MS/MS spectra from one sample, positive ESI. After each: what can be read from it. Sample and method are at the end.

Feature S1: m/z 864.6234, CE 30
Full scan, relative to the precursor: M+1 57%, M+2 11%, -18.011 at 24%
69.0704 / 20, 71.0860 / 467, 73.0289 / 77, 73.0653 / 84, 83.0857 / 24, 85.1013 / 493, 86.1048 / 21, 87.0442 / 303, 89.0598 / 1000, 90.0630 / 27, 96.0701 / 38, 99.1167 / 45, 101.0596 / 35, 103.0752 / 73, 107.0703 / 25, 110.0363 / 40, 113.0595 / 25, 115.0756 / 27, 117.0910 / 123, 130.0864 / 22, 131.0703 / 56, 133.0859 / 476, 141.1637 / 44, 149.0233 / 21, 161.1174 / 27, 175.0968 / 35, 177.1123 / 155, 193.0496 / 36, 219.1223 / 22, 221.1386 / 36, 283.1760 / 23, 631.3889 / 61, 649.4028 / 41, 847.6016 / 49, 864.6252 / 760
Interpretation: C42H90NO16+; most likely C42H86O16 as [M+NH4]+. No structure assigned. Class: Organooxygen compounds. Confidence 0.89. It comes off at 840 s.
Ranked candidates for C42H86O16 [M+NH4]+: CCCCCCCCCCCCOCCOCCOCCOCCOCCOCCOCCOCCOCCOCCOCCOCCOCCOCCOCCO, p=0.30; not listed, p=0.70
Fragment ions: 71.0860: C5H11+; 73.0289: C3H5O2+; 73.0653: C4H9O+; 85.1013: C6H13+; 87.0442: C4H7O2+; 89.0598: C4H9O2+; 99.1167: C7H15+; 103.0752: C5H11O2+; 117.0910: C6H13O2+; 131.0703: C6H11O3+; 141.1637: C10H21+; 177.1123: C8H17O4+; 649.4028: C29H61O15+; 847.6016: C42H87O16+ (loss of NH3); 864.6252: C42H90NO16+ (precursor)

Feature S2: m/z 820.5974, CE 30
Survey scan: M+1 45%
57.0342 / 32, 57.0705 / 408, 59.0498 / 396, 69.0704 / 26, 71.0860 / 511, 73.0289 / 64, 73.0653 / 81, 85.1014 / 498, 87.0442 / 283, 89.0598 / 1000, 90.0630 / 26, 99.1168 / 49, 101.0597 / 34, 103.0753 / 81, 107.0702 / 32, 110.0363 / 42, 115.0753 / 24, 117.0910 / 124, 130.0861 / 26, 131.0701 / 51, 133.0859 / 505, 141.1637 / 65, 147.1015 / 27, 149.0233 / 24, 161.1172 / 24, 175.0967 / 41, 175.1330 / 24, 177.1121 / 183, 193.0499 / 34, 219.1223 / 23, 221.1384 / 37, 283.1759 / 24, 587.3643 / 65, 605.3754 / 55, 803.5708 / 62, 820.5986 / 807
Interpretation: C40H86NO15+; most likely C40H82O15 as [M+NH4]+. No structure assigned. Confidence 0.85. It comes off at 841 s.
Ranked candidates for C40H82O15 [M+NH4]+: CCCCCCCCCCCCOCCOCCOCCOCCOCCOCCOCCOCCOCCOCCOCCOCCOCCOCCO, p=0.30; not listed, p=0.70
Fragment ions: 57.0705: C4H9+; 59.0498: C3H7O+; 71.0860: C5H11+; 73.0289: C3H5O2+; 73.0653: C4H9O+; 85.1014: C6H13+; 87.0442: C4H7O2+; 89.0598: C4H9O2+; 99.1168: C7H15+; 103.0753: C5H11O2+; 117.0910: C6H13O2+; 131.0701: C6H11O3+; 141.1637: C10H21+; 175.0967: C8H15O4+; 177.1121: C8H17O4+; 605.3754: C27H57O14+; 803.5708: C40H83O15+ (loss of NH3); 820.5986: C40H86NO15+ (precursor)

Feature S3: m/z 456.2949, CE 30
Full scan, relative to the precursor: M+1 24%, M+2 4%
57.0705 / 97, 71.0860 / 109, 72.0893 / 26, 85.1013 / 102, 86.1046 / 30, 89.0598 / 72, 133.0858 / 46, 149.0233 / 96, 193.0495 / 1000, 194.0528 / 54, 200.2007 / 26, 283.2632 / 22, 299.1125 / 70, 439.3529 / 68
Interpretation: Low-mass fragments fit 89.0598 C4H9O2+, 85.1013 C6H13+, 71.0860 C5H11+, 57.0705 C4H9+. It comes off at 842 s.

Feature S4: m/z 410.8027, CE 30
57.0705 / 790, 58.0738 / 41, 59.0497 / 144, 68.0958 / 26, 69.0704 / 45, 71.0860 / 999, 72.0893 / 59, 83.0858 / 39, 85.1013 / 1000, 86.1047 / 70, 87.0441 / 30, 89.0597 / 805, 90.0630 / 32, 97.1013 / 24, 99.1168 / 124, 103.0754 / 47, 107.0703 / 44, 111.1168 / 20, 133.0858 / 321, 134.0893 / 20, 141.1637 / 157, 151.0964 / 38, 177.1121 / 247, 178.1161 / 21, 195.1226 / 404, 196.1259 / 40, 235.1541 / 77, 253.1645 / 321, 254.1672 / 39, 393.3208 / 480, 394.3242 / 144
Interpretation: Low-mass fragments fit 141.1637 C10H21+, 99.1168 C7H15+, 89.0597 C4H9O2+, 85.1013 C6H13+, 71.0860 C5H11+, 59.0497 C3H7O+, 57.0705 C4H9+. Often a marker: 89.0597 (polyethylene glycol unit); isomers are possible. The spectrum may be mixed. It comes off at 842 s.

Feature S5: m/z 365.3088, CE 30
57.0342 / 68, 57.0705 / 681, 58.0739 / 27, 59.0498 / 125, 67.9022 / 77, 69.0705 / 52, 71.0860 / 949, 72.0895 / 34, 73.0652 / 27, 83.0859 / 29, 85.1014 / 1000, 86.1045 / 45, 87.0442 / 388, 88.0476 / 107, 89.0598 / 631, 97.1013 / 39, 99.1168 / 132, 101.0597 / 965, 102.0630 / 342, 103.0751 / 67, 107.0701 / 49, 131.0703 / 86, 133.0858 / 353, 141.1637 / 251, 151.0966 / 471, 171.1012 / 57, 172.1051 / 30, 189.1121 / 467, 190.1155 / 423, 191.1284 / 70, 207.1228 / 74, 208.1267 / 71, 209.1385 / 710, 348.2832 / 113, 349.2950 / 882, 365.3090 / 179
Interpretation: C19H42NO5+; most likely C19H38O5 as [M+NH4]+. No structure assigned. What was isolated is the M+1 isotope of that ion. Confidence 0.87. It comes off at 843 s.

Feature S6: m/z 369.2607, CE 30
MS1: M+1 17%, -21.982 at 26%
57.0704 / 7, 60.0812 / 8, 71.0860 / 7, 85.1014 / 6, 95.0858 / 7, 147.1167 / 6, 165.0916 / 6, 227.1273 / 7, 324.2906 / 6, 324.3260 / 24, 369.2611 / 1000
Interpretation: Composition C19H38NaO5+; not identified further. This ion alone may not settle the call. It comes off at 843 s.

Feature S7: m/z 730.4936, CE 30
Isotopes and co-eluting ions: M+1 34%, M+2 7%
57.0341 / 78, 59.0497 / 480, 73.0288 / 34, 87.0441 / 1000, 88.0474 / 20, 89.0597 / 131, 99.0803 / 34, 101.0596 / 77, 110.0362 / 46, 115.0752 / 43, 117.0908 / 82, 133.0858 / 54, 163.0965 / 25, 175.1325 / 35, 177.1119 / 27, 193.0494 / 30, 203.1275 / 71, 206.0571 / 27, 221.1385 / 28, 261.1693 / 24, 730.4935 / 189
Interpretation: Ranked ion formulas (unconfirmed): C35H72NO14+ 0.58. If right, neutral C35H68O14, [M+NH4]+. Under C35H72NO14+: fragments: 203.1275 C10H19O4+, 117.0908 C6H13O2+, 115.0752 C6H11O2+, 101.0596 C5H9O2+, 89.0597 C4H9O2+, 87.0441 C4H7O2+, 59.0497 C3H7O+, 57.0341 C3H5O+. It comes off at 844 s.

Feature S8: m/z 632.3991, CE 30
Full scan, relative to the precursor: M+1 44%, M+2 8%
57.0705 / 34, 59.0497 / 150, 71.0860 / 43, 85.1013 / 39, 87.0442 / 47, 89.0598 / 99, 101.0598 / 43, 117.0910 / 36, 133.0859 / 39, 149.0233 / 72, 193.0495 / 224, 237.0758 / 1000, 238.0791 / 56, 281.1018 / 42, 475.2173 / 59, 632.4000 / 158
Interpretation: Low-mass fragments fit 89.0598 C4H9O2+, 59.0497 C3H7O+. It comes off at 844 s.

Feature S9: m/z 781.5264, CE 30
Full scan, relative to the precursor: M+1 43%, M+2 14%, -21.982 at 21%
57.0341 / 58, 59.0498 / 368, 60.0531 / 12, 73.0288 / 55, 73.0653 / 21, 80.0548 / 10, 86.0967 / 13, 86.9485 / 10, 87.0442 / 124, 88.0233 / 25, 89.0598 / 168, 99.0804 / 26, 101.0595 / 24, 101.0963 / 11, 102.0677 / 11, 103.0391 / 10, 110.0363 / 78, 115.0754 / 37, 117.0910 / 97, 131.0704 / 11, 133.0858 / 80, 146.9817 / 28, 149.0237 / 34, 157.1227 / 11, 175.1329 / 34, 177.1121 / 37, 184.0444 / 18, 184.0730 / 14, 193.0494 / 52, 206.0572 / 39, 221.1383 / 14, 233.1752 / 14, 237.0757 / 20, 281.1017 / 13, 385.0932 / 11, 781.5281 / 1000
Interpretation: C38H78NaO14+; most likely C38H78O14 as [M+Na]+. No structure assigned. Class: Organooxygen compounds. This ion alone may not settle the call. Confidence 0.80. It comes off at 844 s.
Fragment ions: 57.0341: C3H5O+; 59.0498: C3H7O+; 73.0288: C3H5O2+; 73.0653: C4H9O+; 87.0442: C4H7O2+; 89.0598: C4H9O2+; 99.0804: C6H11O+; 101.0595: C5H9O2+; 110.0363: C6H6O2+•; 115.0754: C6H11O2+; 117.0910: C6H13O2+; 149.0237: C8H5O3+; 175.1329: C9H19O3+; 177.1121: C8H17O4+; 193.0494: C10H9O4+; 206.0572: C11H10O4+•; 237.0757: C12H13O5+; 781.5281: C38H78NaO14+ (precursor)

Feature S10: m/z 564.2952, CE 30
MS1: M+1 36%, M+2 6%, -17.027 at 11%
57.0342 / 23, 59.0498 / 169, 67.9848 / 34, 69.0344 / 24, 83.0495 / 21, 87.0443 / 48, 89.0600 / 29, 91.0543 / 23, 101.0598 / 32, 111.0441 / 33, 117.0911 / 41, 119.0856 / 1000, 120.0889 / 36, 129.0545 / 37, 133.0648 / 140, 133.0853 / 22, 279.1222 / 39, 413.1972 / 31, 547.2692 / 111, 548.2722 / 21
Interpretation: Best ion formula, uncertain: C33H42NO7+. Confidence 0.60. It comes off at 845 s.
Fragment ions: 59.0498: C3H7O+; 87.0443: C4H7O2+; 117.0911: C6H13O2+; 119.0856: C9H11+; 133.0648: C9H9O+; 547.2692: C33H39O7+ (loss of NH3)

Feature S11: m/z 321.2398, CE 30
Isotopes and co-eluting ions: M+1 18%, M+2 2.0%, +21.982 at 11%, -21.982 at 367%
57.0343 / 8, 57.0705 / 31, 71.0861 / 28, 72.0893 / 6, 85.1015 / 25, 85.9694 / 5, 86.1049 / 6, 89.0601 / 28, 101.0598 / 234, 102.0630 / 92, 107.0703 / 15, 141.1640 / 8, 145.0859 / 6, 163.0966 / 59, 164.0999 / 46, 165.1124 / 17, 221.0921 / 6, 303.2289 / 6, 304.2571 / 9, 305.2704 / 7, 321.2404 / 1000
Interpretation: C18H34NaO3+; most likely C18H34O3 as [M+Na]+. No structure assigned. Class: Fatty Acyls. This ion alone may not settle the call. Confidence 0.87. It comes off at 845 s.
Fragment ions: 57.0705: C4H9+; 71.0861: C5H11+; 85.1015: C6H13+; 101.0598: C5H9O2+; 107.0703: C4H11O3+; 321.2404: C18H34NaO3+ (precursor)

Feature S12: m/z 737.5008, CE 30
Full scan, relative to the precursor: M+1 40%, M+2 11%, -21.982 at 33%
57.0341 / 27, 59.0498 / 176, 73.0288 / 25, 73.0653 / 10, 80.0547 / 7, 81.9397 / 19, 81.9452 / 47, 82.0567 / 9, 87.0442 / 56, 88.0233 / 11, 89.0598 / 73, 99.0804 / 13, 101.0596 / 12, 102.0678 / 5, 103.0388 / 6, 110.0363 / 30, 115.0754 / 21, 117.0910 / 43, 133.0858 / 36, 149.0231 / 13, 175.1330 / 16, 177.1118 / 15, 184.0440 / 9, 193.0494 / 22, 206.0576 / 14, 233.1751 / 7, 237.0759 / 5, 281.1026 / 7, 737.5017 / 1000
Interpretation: C36H74NaO13+; most likely C36H74O13 as [M+Na]+. No structure assigned. This ion alone may not settle the call. Confidence 0.73. It comes off at 845 s.
Fragment ions: 57.0341: C3H5O+; 59.0498: C3H7O+; 73.0288: C3H5O2+; 73.0653: C4H9O+; 87.0442: C4H7O2+; 89.0598: C4H9O2+; 99.0804: C6H11O+; 101.0596: C5H9O2+; 110.0363: C6H6O2+•; 115.0754: C6H11O2+; 117.0910: C6H13O2+; 149.0231: C8H5O3+; 175.1330: C9H19O3+; 177.1118: C8H17O4+; 193.0494: C10H9O4+; 737.5017: C36H74NaO13+ (precursor)

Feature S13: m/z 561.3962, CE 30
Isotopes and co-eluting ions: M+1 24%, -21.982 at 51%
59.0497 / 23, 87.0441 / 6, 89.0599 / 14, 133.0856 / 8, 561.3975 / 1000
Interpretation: Tentatively CCCCCCCCCCOCC(C)OCC(C)OCCOCCOCCOCCOCCOCCO or a related isomer (C28H58O9, [M+Na]+). Class: Organooxygen compounds. This ion alone may not settle the call. Confidence 0.50. It comes off at 845 s.
Fragment ions: 59.0497: C3H7O+; 87.0441: C4H7O2+; 89.0599: C4H9O2+; 561.3975: C28H58NaO9+ (precursor)

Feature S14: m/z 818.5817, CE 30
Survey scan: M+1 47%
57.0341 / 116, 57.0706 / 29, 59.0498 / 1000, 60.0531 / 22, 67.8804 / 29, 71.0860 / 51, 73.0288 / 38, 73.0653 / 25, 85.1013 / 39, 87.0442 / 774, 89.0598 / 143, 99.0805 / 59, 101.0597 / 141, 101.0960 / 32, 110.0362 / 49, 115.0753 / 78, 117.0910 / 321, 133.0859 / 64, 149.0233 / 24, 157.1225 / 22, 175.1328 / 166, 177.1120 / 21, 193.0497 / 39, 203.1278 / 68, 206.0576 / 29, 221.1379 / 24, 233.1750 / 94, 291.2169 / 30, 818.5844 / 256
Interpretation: Best ion formula, uncertain: C40H84NO15+. This spectrum alone may not be enough to confirm it. Confidence 0.70. It comes off at 846 s.
Ranked candidates for C40H80O15 [M+NH4]+: CCCCCCCCCCCCCC(=O)OCCOCCOCCOCCOCCOCCOCCOCCOCCOCCOCCOCCOCCO, p=0.48; not listed, p=0.52
Fragment ions: 57.0341: C3H5O+; 59.0498: C3H7O+; 71.0860: C5H11+; 87.0442: C4H7O2+; 89.0598: C4H9O2+; 99.0805: C6H11O+; 101.0597: C5H9O2+; 115.0753: C6H11O2+; 117.0910: C6H13O2+; 175.1328: C9H19O3+; 203.1278: C10H19O4+; 233.1750: C12H25O4+; 818.5844: C40H84NO15+ (precursor)

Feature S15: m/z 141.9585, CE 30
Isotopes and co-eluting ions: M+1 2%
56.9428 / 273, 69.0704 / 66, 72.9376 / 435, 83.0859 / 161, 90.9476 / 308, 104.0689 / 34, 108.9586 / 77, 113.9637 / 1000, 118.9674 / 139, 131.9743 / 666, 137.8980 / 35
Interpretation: Likely inorganic or metal-containing ion. Confidence 0.80. It comes off at 846 s.

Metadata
Mass spectrometer: Thermo Scientific Q Exactive Plus
MassIVE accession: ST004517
